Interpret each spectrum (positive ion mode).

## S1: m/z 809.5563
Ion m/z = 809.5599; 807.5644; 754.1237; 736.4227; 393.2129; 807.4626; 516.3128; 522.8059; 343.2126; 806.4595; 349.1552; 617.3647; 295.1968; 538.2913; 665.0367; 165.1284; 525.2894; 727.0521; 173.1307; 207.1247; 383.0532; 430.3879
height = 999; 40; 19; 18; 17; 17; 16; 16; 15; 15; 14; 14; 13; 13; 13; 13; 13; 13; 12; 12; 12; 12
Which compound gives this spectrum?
Best ion formula, uncertain: C43H83KN2O7P+. Another ion of the same compound would help confirm this. RT = 6.8 min

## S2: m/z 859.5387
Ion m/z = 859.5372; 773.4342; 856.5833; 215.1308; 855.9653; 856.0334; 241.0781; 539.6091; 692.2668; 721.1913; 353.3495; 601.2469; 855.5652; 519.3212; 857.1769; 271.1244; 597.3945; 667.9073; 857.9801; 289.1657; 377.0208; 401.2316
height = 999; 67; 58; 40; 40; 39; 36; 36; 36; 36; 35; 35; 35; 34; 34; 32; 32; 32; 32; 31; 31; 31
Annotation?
Best ion formula, uncertain: C43H80NaO15+. A better scan would help confirm this. RT = 6.2 min

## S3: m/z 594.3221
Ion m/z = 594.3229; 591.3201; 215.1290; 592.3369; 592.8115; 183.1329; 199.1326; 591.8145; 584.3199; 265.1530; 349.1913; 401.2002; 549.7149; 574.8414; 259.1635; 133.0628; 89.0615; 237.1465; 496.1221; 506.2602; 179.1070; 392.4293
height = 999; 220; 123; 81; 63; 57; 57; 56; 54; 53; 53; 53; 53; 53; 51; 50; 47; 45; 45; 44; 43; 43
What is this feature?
Best ion formula, uncertain: C24H49N3NaO12+. Another ion of the same compound would help confirm this. RT = 4.0 min

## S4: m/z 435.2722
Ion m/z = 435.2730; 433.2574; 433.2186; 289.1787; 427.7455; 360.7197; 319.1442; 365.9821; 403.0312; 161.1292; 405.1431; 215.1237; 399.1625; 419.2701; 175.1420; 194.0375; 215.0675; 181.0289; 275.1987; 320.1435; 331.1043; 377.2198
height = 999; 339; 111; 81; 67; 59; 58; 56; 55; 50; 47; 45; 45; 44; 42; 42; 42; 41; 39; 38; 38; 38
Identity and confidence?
Best ion formula, uncertain: C25H39O6+. A better scan would help confirm this. RT = 3.9 min

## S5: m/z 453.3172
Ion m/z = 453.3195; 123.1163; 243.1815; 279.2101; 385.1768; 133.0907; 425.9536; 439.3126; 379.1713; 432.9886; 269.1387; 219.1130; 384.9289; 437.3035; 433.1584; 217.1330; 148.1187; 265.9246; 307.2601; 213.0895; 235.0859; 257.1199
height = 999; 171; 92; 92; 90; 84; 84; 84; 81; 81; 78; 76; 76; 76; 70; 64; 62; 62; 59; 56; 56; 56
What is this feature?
Best ion formula, uncertain: C24H46NaO6+. A better scan would help confirm this. RT = 6.1 min

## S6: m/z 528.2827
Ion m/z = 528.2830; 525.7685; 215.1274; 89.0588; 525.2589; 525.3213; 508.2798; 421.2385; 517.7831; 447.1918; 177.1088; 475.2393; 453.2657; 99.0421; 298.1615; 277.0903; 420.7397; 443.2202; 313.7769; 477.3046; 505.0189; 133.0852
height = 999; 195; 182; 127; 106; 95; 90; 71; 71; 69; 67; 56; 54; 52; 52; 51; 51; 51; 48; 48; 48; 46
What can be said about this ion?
By mass alone: 89.0588 C4H9O2+. RT = 3.9 min

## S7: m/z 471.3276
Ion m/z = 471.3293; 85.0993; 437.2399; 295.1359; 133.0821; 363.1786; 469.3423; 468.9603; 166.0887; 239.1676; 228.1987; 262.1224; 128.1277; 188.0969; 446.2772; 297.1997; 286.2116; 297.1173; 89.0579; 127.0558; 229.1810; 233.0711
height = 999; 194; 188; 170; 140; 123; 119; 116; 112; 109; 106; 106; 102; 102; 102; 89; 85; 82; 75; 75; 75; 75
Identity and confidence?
Best ion formula, uncertain: C24H48NaO7+. Another ion of the same compound would help confirm this. Much of the strong signal is not assigned to this ion. RT = 6.8 min

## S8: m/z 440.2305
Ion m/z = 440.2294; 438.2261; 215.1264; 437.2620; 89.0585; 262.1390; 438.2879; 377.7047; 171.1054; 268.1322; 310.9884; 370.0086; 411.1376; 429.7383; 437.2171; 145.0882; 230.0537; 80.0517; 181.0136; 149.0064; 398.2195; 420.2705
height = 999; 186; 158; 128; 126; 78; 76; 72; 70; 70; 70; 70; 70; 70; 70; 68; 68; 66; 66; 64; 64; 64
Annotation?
Precursor loses C2H2O to 398.2195. RT = 3.8 min

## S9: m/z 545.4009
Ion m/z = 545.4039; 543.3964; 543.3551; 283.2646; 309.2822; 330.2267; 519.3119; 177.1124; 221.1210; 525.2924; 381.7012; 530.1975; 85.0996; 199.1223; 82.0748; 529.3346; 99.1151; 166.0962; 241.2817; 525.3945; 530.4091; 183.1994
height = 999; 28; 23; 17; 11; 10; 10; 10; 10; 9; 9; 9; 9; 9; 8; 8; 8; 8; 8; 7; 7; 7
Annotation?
Composition C28H58NaO8+; not identified further. Another ion of the same compound would help confirm this. RT = 7.0 min

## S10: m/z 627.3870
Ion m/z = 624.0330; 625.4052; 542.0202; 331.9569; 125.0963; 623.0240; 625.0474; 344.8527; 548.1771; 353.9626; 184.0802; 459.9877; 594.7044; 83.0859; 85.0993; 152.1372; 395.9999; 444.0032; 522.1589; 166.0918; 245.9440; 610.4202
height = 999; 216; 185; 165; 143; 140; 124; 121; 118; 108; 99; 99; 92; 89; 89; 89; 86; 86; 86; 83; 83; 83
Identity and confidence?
Best ion formula, uncertain: C35H56NaO8+. A better scan would help confirm this. Much of the strong signal is not assigned to this ion. RT = 5.8 min

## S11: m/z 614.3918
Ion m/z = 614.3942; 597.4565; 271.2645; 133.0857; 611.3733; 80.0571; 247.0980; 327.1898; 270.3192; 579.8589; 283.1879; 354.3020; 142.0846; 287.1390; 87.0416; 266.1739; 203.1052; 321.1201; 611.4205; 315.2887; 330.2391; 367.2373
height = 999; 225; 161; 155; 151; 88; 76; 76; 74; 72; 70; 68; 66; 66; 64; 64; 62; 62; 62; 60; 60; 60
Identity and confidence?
By mass alone: 133.0857 C6H13O3+. RT = 6.7 min

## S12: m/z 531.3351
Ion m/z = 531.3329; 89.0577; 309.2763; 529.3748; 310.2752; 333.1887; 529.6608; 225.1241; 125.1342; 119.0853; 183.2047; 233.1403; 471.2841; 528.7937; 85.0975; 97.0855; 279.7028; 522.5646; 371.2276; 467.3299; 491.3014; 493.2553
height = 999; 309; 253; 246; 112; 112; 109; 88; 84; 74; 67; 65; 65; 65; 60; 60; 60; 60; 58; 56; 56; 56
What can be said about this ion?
By mass alone: 119.0853 C9H11+. RT = 7.1 min

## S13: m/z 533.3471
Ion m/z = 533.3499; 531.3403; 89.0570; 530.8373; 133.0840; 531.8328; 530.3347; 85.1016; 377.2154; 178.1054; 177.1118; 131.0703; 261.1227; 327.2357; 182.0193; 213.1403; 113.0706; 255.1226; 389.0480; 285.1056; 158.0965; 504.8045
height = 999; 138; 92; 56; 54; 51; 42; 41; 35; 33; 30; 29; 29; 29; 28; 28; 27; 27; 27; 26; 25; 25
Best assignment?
By mass alone: 158.0965 C11H12N+, 131.0703 C6H11O3+, 113.0706 C5H9N2O+, 85.1016 C6H13+. RT = 6.9 min

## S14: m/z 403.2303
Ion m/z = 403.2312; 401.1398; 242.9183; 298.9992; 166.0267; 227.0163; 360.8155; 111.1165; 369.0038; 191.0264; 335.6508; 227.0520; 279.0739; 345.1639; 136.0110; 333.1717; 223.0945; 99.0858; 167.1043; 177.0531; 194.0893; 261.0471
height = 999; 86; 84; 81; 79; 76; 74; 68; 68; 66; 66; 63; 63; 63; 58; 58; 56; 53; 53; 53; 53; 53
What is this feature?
Best ion formula, uncertain: C24H35O3S+. A better scan would help confirm this. RT = 3.3 min

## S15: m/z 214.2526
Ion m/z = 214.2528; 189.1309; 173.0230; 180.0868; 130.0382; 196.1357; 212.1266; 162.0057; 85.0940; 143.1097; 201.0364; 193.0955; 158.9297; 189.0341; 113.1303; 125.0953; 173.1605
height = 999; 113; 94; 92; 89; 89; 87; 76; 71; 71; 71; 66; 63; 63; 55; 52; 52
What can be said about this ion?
Best ion formula, uncertain: C14H32N+. RT = 5.3 min

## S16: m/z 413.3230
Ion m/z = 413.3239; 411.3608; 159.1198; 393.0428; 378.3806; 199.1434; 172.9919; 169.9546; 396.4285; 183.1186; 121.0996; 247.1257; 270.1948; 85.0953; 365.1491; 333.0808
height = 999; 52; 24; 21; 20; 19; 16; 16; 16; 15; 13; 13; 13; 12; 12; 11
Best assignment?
Best ion formula, uncertain: C22H46NaO5+. Another ion of the same compound would help confirm this. RT = 7.1 min

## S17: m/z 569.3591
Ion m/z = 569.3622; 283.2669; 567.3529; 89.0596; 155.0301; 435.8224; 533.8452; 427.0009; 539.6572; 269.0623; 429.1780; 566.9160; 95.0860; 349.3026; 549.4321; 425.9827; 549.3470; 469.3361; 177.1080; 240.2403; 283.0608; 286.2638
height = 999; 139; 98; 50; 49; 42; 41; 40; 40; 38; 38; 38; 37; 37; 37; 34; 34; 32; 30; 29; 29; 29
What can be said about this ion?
By mass alone: 95.0860 C7H11+, 89.0596 C4H9O2+. RT = 7.2 min

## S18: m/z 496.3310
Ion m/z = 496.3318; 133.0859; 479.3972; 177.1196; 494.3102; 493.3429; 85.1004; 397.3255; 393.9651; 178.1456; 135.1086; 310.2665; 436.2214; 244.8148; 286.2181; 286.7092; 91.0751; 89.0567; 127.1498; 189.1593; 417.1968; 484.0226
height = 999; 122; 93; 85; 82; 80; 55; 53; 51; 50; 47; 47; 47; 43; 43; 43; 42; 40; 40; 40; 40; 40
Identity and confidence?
By mass alone: 133.0859 C6H13O3+, 91.0751 C4H11O2+, 85.1004 C6H13+. RT = 7.2 min

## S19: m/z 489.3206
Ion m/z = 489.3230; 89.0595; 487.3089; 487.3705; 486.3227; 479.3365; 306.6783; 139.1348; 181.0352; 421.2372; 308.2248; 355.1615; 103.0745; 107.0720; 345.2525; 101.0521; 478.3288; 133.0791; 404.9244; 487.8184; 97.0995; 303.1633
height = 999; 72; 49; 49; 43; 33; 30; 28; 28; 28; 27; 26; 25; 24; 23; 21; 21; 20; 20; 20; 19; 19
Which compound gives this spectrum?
Best ion formula, uncertain: C29H45O6+. The call may need more than this one scan. RT = 7.0 min

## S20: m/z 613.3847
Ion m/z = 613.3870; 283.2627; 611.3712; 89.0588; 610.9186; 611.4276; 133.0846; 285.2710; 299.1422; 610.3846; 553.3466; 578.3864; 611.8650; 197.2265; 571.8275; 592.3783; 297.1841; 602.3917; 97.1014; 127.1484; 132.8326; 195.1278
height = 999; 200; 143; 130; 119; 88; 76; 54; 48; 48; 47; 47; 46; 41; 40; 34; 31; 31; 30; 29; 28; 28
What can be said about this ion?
By mass alone: 127.1484 C9H19+, 97.1014 C7H13+, 89.0588 C4H9O2+. RT = 7.1 min

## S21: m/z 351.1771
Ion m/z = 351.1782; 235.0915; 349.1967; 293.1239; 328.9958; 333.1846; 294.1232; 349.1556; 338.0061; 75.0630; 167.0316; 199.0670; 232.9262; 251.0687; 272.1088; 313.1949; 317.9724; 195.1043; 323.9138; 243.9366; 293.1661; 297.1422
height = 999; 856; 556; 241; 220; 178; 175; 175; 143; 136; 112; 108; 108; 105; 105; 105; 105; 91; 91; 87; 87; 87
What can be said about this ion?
Best ion formula, uncertain: C17H28NaO6+. A better scan would help confirm this. RT = 3.2 min

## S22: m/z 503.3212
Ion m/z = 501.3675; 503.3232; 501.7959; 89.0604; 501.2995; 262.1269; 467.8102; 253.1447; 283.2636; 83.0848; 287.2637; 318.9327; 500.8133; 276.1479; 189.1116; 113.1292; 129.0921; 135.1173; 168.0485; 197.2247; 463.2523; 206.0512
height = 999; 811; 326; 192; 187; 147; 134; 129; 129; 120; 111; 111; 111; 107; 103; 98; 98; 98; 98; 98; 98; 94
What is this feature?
By mass alone: 135.1173 C10H15+, 83.0848 C6H11+. RT = 7.2 min
